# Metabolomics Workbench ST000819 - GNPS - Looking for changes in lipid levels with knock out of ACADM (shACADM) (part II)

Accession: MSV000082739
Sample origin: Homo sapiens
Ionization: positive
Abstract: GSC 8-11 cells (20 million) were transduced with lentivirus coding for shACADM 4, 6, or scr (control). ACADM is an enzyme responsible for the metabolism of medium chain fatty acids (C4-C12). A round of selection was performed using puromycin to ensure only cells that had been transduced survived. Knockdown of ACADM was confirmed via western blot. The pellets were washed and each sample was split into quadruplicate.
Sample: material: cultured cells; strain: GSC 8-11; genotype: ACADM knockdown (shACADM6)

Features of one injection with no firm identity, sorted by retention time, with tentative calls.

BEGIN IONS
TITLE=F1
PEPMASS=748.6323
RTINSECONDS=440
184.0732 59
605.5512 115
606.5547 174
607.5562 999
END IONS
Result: Tentative formulas, best first: C41H87N3O6P+, score 0.25.

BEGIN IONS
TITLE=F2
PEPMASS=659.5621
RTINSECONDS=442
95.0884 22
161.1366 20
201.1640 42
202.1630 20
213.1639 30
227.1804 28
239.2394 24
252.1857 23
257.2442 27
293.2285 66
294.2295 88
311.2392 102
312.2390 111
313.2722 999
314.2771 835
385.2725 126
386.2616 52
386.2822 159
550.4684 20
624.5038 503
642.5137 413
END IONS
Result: Main product ions: 313.2722 C19H37O3+, 201.1640 C15H21+. Tentative composition C42H75O5+.

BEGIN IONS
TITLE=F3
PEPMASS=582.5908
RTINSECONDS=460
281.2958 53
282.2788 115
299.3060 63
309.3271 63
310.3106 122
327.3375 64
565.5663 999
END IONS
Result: Neutral losses: NH3 to 565.5663. Main product ions: 565.5663 C36H73N2O2+, 327.3375 C20H43N2O+, 310.3106 C20H40NO+, 309.3271 C20H41N2+, 299.3060 C18H39N2O+, 282.2788 C18H36NO+. [M+NH4]+ of C36H72N2O2; a weak lead is N-[2-(hexadecanoylamino)ethyl]octadecanamide, CCCCCCCCCCCCCCCCCC(=O)NCCNC(=O)CCCCCCCCCCCCCCC or something close to it. Estimated probability 0.61.
Ranked candidates for C36H72N2O2 [M+NH4]+: N-[2-(hexadecanoylamino)ethyl]octadecanamide, CCCCCCCCCCCCCCCCCC(=O)NCCNC(=O)CCCCCCCCCCCCCCC 61%; something else 39%

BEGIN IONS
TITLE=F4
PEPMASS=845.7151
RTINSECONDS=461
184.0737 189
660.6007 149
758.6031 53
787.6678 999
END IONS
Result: A weak lead: HexCer 42:1;O3, C48H93NO9, [M+NH4]+. Estimated probability 0.58.

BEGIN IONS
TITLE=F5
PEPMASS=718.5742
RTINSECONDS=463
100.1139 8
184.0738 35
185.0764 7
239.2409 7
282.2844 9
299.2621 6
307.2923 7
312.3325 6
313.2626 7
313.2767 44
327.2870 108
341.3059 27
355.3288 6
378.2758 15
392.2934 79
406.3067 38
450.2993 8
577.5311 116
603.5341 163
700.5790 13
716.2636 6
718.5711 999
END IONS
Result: Fragment formulas: 603.5341 C39H71O4+, 577.5311 C34H74O4P+. Likely the lipid PE O-35:1 (C40H80NO7P, [M+H]+). Estimated probability 0.90.

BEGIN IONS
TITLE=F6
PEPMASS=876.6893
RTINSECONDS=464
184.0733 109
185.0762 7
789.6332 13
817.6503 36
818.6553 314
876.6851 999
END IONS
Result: Peaks explained: 817.6503 C50H90O6P+, 184.0733 C5H15NO4P+. Tentative composition C52H95NO7P+. Estimated probability 0.61.

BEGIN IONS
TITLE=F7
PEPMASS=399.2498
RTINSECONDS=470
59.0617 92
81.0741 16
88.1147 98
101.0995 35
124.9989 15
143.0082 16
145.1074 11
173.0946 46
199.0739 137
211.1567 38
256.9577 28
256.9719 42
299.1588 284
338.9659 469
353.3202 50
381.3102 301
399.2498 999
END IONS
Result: Tentative composition C18H40O7P+. This spectrum alone may not be enough to confirm it.

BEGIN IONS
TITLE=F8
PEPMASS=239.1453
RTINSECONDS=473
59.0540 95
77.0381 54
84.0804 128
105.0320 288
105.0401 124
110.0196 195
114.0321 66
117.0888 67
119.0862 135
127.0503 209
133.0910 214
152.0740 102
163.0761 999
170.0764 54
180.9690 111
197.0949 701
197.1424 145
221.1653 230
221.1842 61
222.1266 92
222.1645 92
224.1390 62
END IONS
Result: Fragments with one fitting formula: 119.0862 C9H11+, 77.0381 C6H5+.
